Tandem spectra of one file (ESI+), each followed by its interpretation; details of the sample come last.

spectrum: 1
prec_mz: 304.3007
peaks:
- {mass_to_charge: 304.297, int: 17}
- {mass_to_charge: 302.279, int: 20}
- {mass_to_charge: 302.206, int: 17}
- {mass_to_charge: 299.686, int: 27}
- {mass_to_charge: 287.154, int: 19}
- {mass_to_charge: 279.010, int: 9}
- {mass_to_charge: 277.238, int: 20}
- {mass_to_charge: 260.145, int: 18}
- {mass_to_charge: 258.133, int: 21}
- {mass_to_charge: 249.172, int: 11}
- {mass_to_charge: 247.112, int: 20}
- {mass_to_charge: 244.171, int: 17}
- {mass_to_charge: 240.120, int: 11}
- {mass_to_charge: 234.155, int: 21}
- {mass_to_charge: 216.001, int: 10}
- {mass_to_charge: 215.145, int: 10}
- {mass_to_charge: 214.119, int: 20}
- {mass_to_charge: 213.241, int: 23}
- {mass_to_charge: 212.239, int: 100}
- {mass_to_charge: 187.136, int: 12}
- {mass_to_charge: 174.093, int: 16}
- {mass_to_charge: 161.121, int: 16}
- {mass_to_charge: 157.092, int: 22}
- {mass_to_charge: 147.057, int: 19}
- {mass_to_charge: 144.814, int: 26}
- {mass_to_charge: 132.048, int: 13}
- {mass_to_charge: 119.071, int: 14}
[M]+ of C21H38N; a weak lead is Benzododecinium, CCCCCCCCCCCC[N+](C)(C)Cc1ccccc1 or something close to it. Some main peaks are unassigned, so the spectrum may be mixed. Retention time: 534 s.

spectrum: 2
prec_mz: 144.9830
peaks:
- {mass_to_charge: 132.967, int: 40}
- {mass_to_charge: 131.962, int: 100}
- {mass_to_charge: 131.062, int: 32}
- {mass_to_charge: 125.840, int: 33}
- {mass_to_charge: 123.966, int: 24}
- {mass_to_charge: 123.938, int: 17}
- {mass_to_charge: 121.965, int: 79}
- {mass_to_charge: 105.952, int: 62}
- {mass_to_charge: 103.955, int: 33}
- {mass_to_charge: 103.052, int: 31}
Tentative composition C5H2N2NaS+. This spectrum alone may not be enough to confirm it. Some main peaks are unassigned, so the spectrum may be mixed. Retention time: 523 s.

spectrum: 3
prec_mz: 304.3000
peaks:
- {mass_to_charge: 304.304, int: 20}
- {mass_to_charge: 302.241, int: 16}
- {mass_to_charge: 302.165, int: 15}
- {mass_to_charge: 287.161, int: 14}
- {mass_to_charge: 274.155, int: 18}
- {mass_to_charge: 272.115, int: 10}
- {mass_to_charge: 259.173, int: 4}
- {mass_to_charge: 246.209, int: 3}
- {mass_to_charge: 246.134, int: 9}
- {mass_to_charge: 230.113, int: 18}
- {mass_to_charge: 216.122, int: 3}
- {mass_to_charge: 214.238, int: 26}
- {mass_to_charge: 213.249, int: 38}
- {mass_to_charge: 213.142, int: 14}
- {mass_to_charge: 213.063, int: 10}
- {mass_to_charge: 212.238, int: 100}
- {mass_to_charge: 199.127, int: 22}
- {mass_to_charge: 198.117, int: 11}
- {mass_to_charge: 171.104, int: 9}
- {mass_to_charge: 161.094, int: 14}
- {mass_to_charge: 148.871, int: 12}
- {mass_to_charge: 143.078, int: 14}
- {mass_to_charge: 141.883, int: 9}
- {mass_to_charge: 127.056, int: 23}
[M]+ of C21H38N; a weak lead is Benzododecinium, CCCCCCCCCCCC[N+](C)(C)Cc1ccccc1 or something close to it. Some main peaks are unassigned, so the spectrum may be mixed. Retention time: 516 s.

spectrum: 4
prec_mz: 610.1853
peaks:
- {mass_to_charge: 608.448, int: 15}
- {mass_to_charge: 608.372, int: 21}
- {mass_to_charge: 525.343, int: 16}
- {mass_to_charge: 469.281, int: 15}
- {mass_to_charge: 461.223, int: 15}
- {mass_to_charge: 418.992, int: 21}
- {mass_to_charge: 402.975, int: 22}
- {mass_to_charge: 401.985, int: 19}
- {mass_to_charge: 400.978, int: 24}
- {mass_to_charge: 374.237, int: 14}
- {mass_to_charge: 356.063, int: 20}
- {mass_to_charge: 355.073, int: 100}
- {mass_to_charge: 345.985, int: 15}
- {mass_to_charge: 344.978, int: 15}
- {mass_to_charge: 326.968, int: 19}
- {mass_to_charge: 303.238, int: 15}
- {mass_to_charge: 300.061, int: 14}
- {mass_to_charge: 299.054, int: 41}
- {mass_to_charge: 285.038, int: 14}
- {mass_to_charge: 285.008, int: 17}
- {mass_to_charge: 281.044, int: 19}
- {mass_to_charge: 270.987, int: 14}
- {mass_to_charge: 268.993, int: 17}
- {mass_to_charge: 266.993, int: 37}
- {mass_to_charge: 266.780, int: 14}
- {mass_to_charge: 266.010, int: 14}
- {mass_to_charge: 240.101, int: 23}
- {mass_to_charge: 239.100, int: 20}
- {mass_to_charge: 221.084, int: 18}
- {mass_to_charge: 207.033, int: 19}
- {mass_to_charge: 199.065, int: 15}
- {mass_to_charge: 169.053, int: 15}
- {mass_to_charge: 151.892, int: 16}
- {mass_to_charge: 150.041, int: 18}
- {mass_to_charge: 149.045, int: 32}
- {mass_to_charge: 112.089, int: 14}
Likely siloxane background ion. A better scan would help confirm this. Retention time: 533 s.

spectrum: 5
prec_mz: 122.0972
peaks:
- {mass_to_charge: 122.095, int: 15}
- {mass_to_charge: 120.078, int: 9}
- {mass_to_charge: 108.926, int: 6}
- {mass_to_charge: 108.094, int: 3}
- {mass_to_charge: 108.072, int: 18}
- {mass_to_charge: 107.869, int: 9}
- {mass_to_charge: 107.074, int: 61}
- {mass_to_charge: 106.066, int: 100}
Tentatively N,N-Dimethylaniline, CN(C)c1ccccc1 (C8H11N, [M+H]+). Likely class: Pyridines and derivatives. Retention time: 530 s.
Candidates for C8H11N [M+H]+, with the chance of each: N,N-Dimethylaniline, CN(C)c1ccccc1: 0.59 | 2,4,6-Trimethylpyridine, Cc1cc(C)nc(C)c1: 0.05 | none of these: 0.36

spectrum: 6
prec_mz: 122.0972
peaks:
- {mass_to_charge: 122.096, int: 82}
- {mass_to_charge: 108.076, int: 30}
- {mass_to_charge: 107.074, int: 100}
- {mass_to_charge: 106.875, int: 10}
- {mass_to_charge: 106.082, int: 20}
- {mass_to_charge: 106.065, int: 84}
Tentatively N,N-Dimethylaniline, CN(C)c1ccccc1 (C8H11N, [M+H]+). Likely class: Pyridines and derivatives. Retention time: 533 s.
Candidates for C8H11N [M+H]+, with the chance of each: N,N-Dimethylaniline, CN(C)c1ccccc1: 0.58 | 2,4,6-Trimethylpyridine, Cc1cc(C)nc(C)c1: 0.05 | none of these: 0.37

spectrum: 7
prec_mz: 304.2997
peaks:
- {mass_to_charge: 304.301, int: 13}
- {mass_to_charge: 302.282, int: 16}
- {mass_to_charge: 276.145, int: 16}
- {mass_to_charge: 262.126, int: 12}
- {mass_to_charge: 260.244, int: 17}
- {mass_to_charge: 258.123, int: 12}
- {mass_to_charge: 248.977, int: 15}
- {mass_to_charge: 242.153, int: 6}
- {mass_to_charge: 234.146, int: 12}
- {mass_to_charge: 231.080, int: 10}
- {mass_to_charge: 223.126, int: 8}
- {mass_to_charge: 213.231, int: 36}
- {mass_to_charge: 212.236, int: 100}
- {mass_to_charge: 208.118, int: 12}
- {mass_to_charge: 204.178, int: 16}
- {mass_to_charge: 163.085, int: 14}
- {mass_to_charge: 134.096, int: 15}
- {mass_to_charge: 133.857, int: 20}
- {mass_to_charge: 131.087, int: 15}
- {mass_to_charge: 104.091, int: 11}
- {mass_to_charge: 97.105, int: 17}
Peaks explained: 212.236 C14H30N+, 134.096 C9H12N+, 131.087 C10H11+. [M]+ of C21H38N; a weak lead is Benzododecinium, CCCCCCCCCCCC[N+](C)(C)Cc1ccccc1 or something close to it. Some main peaks are unassigned, so the spectrum may be mixed. Retention time: 533 s.

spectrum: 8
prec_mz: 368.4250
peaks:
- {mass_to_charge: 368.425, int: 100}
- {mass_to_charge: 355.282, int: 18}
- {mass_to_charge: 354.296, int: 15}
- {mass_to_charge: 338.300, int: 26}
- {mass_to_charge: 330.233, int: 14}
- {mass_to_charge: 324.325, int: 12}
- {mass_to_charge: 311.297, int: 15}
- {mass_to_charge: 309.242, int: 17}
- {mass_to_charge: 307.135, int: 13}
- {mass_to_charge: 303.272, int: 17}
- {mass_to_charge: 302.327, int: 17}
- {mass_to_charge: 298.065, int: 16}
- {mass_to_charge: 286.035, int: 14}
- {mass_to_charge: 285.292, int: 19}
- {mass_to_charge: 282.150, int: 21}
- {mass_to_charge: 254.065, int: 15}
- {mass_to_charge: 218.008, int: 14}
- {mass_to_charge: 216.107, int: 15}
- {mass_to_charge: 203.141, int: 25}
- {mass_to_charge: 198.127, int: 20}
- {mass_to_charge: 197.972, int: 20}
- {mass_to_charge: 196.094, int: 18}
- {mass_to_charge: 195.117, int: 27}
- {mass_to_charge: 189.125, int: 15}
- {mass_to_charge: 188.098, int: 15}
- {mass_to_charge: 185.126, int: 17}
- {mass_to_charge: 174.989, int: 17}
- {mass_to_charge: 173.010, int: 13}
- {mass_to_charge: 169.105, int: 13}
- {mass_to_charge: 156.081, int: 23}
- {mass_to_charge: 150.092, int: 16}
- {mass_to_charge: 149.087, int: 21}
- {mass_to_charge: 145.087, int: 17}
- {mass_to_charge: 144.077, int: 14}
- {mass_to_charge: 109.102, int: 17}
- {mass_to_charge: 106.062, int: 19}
Tentative composition C25H54N+. Some main peaks are unassigned, so the spectrum may be mixed. Retention time: 530 s.

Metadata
Mass spectrometer: maXis
Run type: standard
Dose: 10 µM
Extract: methanol
Dataset: NIH Pharmacologically Active Library
Repository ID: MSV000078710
